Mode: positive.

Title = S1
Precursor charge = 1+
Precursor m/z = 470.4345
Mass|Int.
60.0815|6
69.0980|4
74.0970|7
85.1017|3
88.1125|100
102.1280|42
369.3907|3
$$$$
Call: Tentative formulas, best first: C32H56NO+ (score 0.78, explains 79%). If right, neutral C32H55NO, [M+H]+. Under C32H56NO+: assigned ions: 102.1280 C6H16N+, 88.1125 C5H14N+, 74.0970 C4H12N+, 60.0815 C3H10N+. RT 980 s. Energy setting: 30.

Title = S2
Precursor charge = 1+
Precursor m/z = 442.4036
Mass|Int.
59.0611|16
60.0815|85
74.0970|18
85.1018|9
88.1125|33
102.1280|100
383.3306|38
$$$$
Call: Precursor loses C3H9N to 383.3306. Tentative formulas, best first: C30H52NO+ (score 0.89, explains 79%). If right, neutral C30H51NO, [M+H]+. Under C30H52NO+: peaks explained: 383.3306 C27H43O+, 102.1280 C6H16N+, 88.1125 C5H14N+, 85.1018 C6H13+, 74.0970 C4H12N+, 60.0815 C3H10N+. RT 983 s. Energy setting: 30.

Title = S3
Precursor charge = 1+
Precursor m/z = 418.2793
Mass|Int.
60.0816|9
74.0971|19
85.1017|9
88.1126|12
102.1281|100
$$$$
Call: Tentative formulas, best first: C21H40NO7+ (score 0.88, explains 100%). Under C21H40NO7+: peaks explained: 102.1281 C6H16N+, 88.1126 C5H14N+, 85.1017 C6H13+, 74.0971 C4H12N+, 60.0816 C3H10N+. RT 1011 s. Energy setting: 30.

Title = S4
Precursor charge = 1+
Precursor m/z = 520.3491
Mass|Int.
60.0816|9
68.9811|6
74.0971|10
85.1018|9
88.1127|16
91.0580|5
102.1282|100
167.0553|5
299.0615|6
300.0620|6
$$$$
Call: Tentative formulas, best first: C26H50NO9+ (score 0.55, explains 69%). Under C26H50NO9+: assigned ions: 167.0553 C5H11O6+, 102.1282 C6H16N+, 88.1127 C5H14N+, 85.1018 C6H13+, 74.0971 C4H12N+, 60.0816 C3H10N+. RT 1016 s. Energy setting: 30.

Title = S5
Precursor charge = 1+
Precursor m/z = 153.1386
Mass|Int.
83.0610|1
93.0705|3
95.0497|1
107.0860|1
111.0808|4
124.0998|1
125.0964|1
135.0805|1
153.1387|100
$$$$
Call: Tentative composition C9H17N2+. RT 1032 s. Energy setting: 30.

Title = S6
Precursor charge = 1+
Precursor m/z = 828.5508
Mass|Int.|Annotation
71.0736|4|
81.0705|5|C6H9+
85.1018|3|
86.0970|54|C5H12N+
95.0860|6|C7H11+
146.9818|100|C2H5NaO4P+
184.0734|41|
339.2890|7|C21H39O3+
487.2218|4|C25H37NaO6P+
623.5027|6|
645.4857|54|
$$$$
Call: Likely formula C46H80NO8P ([M+Na]+, ion C46H80NNaO8P+). Likely class: Glycerophospholipids. RT 1034 s. Energy setting: 30.

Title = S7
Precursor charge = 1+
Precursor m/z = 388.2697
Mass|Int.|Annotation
60.0816|19|
71.0862|4|
74.0971|24|
85.1017|7|C6H13+
88.1127|90|
102.1282|100|
$$$$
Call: Tentative composition C20H38NO6+. RT 1038 s. Energy setting: 30.

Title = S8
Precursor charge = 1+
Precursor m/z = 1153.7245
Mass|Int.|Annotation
167.0340|3|
252.2685|11|C17H34N+
253.2717|4|
264.2685|100|C18H34N+
265.2719|46|
274.0921|10|C11H16NO7+
282.2791|12|C18H36NO+
283.2826|6|
521.5123|5|
$$$$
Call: Tentatively GM3 d18:1/16:0, CCCCCCCCCCCCCC=CC(O)C(COC1OC(CO)C(OC2OC(CO)C(O)C(OC3(C(=O)O)CC(O)C(NC(C)=O)C(C(O)C(O)CO)O3)C2O)C(O)C1O)NC(=O)CCCCCCCCCCCCCCC or a related isomer (C57H104N2O21, [M+H]+). Likely class: Sphingolipids. RT 1048 s. Energy setting: 30.
Chance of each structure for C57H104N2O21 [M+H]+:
  GM3 d18:1/16:0, CCCCCCCCCCCCCC=CC(O)C(COC1OC(CO)C(OC2OC(CO)C(O)C(OC3(C(=O)O)CC(O)C(NC(C)=O)C(C(O)C(O)CO)O3)C2O)C(O)C1O)NC(=O)CCCCCCCCCCCCCCC: 63%
  other: 37%

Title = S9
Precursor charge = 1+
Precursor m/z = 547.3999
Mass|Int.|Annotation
57.0708|26|C4H9+
68.9275|10|
71.0863|33|C5H11+
88.1126|3|
102.1283|4|
113.1329|12|C8H17+
193.0133|37|C9H5O5+
305.1384|100|C17H21O5+
$$$$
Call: Likely formula C33H54O6 ([M+H]+, ion C33H55O6+). Likely class: Benzene and substituted derivatives. RT 1052 s. Energy setting: 30.
Chance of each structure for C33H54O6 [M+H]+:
  Tris(2-ethylhexyl)trimellitate, CCCCC(CC)COC(=O)c1ccc(C(=O)OCC(CC)CCCC)c(C(=O)OCC(CC)CCCC)c1: 30%
  tris(6-methylheptyl) benzene-1,2,4-tricarboxylate, CC(C)CCCCCOC(=O)c1ccc(C(=O)OCCCCCC(C)C)c(C(=O)OCCCCCC(C)C)c1: 12%
  trioctyl benzene-1,2,4-tricarboxylate, CCCCCCCCOC(=O)c1ccc(C(=O)OCCCCCCCC)c(C(=O)OCCCCCCCC)c1: 11%
  tris(2-ethylhexyl) benzene-1,2,3-tricarboxylate, CCCCC(CC)COC(=O)c1cccc(C(=O)OCC(CC)CCCC)c1C(=O)OCC(CC)CCCC: 4%
  tris(6-methylheptyl) benzene-1,2,3-tricarboxylate, CC(C)CCCCCOC(=O)c1cccc(C(=O)OCCCCCC(C)C)c1C(=O)OCCCCCC(C)C: 4%
  other: 39%

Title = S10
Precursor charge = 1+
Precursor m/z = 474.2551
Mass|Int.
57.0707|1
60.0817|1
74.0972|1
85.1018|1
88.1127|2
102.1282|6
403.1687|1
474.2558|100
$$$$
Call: Tentative formulas, best first: C19H40NO12+ (score 0.77, explains 80%). Under C19H40NO12+: fragment formulas: 85.1018 C6H13+, 57.0707 C4H9+. RT 1077 s. Energy setting: 30.

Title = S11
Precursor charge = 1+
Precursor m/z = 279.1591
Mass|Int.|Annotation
57.0708|7|C4H9+
101.0603|3|
149.0235|100|C8H5O3+
$$$$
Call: Likely formula C16H22O4 ([M+H]+, ion C16H23O4+). Likely class: Benzene and substituted derivatives. RT 1081 s. Energy setting: 30.
Chance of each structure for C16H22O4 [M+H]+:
  Dibutyl phthalate, CCCCOC(=O)c1ccccc1C(=O)OCCCC: 30%
  Diisobutyl phthalate, CC(C)COC(=O)c1ccccc1C(=O)OCC(C)C: 11%
  other: 59%

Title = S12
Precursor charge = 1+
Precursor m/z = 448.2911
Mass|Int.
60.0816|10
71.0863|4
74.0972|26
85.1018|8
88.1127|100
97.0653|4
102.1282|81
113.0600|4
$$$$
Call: Tentative formulas, best first: C22H42NO8+ (score 0.86, explains 85%). Under C22H42NO8+: main product ions: 113.0600 C6H9O2+, 97.0653 C6H9O+, 85.1018 C6H13+. RT 1081 s. Energy setting: 30.

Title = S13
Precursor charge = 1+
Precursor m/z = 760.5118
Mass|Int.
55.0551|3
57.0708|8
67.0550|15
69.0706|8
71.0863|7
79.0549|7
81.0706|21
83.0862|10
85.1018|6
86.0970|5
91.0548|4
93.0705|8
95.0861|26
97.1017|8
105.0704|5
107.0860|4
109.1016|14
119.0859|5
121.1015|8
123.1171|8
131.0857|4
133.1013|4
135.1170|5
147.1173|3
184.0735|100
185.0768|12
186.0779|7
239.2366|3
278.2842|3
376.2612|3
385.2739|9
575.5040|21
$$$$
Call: Small ions: 123.1171 C9H15+, 121.1015 C9H13+, 109.1016 C8H13+, 97.1017 C7H13+, 95.0861 C7H11+, 93.0705 C7H9+, 85.1018 C6H13+, 83.0862 C6H11+, 81.0706 C6H9+, 79.0549 C6H7+, 71.0863 C5H11+, 69.0706 C5H9+, 67.0550 C5H7+. RT 1087 s. Energy setting: 30.

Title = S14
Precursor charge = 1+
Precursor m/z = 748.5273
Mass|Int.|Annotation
55.0551|6|C4H7+
57.0343|5|C3H5O+
57.0708|7|C4H9+
67.0550|26|C5H7+
69.0342|5|C4H5O+
69.0707|14|C5H9+
71.0862|6|C5H11+
79.0549|20|C6H7+
81.0705|24|C6H9+
83.0862|8|C6H11+
85.1018|7|C6H13+
91.0548|17|C7H7+
93.0705|24|C7H9+
95.0861|32|C7H11+
97.0654|7|C6H9O+
102.1282|15|C6H16N+
105.0704|14|C8H9+
107.0860|12|C8H11+
109.1016|11|C8H13+
117.0702|5|C9H9+
119.0858|15|C9H11+
121.1015|16|C9H13+
129.0549|6|C6H9O3+
131.0857|10|C10H11+
133.1014|12|C10H13+
135.1168|8|C10H15+
145.1012|5|C11H13+
147.1169|6|C11H15+
157.1013|5|C12H13+
184.0734|100|C5H15NO4P+
203.1794|6|C15H23+
264.2688|6|C18H34N+
361.2732|10|C23H37O3+
362.2447|6|C18H37NO4P+
387.2894|17|C25H39O3+
388.2614|8|C20H39NO4P+
$$$$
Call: Tentative composition C43H75NO7P+. RT 1090 s. Energy setting: 30.

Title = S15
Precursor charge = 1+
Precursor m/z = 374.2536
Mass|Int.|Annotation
60.0816|10|C3H10N+
68.9431|5|
74.0972|26|C4H12N+
85.1018|7|C6H13+
88.1127|20|C5H14N+
102.1282|100|C6H16N+
$$$$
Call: Tentative composition C19H36NO6+. RT 1090 s. Energy setting: 30.

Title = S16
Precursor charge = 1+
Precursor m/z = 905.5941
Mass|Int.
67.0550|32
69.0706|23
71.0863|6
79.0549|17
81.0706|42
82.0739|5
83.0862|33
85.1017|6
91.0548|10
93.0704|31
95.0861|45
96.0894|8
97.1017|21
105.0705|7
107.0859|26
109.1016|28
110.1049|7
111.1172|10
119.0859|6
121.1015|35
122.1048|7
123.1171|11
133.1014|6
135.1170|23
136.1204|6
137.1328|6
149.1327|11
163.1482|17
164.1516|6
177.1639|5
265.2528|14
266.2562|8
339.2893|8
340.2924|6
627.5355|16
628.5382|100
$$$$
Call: Small ions: 163.1482 C12H19+, 149.1327 C11H17+, 137.1328 C10H17+, 135.1170 C10H15+, 133.1014 C10H13+, 123.1171 C9H15+, 121.1015 C9H13+, 119.0859 C9H11+, 111.1172 C8H15+, 109.1016 C8H13+, 107.0859 C8H11+, 105.0705 C8H9+, 97.1017 C7H13+, 95.0861 C7H11+, 93.0704 C7H9+, 91.0548 C7H7+, 85.1017 C6H13+, 83.0862 C6H11+, 81.0706 C6H9+, 79.0549 C6H7+, 71.0863 C5H11+, 69.0706 C5H9+, 67.0550 C5H7+. RT 1096 s. Energy setting: 30.

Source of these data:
Sample origin: Homo sapiens
Mass spectrometer: Thermo Q Exactive Orbitrap
Sample metadata: strain: MiaPaCa-2; material: pancreatic cancer cells; extract: methanol/MTBE/water lipid extraction (upper MTBE phase); chromatography: Reversed phase; Cadenza CD-C18 HPLC column (3.0 μm) 2.0 mm i.d. x 150 mm length (Imtakt, CD025)
Title: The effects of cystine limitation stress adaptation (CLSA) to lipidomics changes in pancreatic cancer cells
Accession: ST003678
